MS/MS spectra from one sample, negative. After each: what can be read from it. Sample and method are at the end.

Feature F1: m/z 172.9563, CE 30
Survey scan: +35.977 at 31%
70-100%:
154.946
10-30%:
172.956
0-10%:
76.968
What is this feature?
Ion formula probably C7H3Cl2O-. May be an in-source fragment. Estimated probability 0.88. tR 79 s.

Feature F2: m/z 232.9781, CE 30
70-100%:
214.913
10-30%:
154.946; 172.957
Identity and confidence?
Likely inorganic or metal-containing ion. Estimated probability 0.80. The spectrum may be mixed. tR 78 s.

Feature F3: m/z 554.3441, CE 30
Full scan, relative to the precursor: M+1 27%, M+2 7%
70-100%:
255.232 [C16H31O2-]
30-70%:
480.308 [C23H47NO7P- (loss of C3H6O2)]
0-10%:
76.089; 88.479; 146.591; 198.328; 203.691; 270.494
Which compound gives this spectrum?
The ion is C26H53NO9P-. Estimated probability 0.93. tR 81 s.

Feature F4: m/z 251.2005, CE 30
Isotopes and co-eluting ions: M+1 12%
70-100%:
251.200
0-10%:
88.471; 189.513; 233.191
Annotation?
The ion is C16H27O2-. A better scan would help confirm this. tR 78 s.

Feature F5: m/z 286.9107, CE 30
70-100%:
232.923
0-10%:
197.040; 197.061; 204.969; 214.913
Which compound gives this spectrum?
Likely inorganic or metal-containing ion. A better scan would help confirm this. Estimated probability 0.78. tR 81 s.

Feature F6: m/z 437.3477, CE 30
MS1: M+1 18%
70-100%:
255.232 [C16H31O2- (loss of C8H14N4O)]; 437.349 [C24H45N4O3- (precursor)]
30-70%:
131.081; 173.103 [C6H13N4O2-]; 395.325 [C23H43N2O3- (loss of CH2N2)]
10-30%:
351.336 [C22H43N2O- (loss of C2H2N2O2)]
0-10%:
78.958; 156.076; 181.027; 354.866; 420.320
Annotation?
Likely the lipid FA 18:1 amide of arginine (C24H46N4O3, [M-H]-). Estimated probability 0.72. tR 76 s.

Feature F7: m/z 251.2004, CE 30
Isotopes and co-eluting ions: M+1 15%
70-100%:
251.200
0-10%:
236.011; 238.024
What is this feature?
The ion is C16H27O2-. A better scan would help confirm this. tR 75 s.

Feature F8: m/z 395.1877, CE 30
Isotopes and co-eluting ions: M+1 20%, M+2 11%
70-100%:
299.200 [C20H27O2- (loss of CH4O3S)]
Best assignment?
The ion is C21H31O5S-. A better scan would help confirm this. Estimated probability 0.90. tR 83 s.

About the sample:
Mass spectrometer: Thermo Q Exactive Plus Orbitrap
Run type: pooled QC
Method: CSH, negative mode
This injection: material: Jejunum
Dataset: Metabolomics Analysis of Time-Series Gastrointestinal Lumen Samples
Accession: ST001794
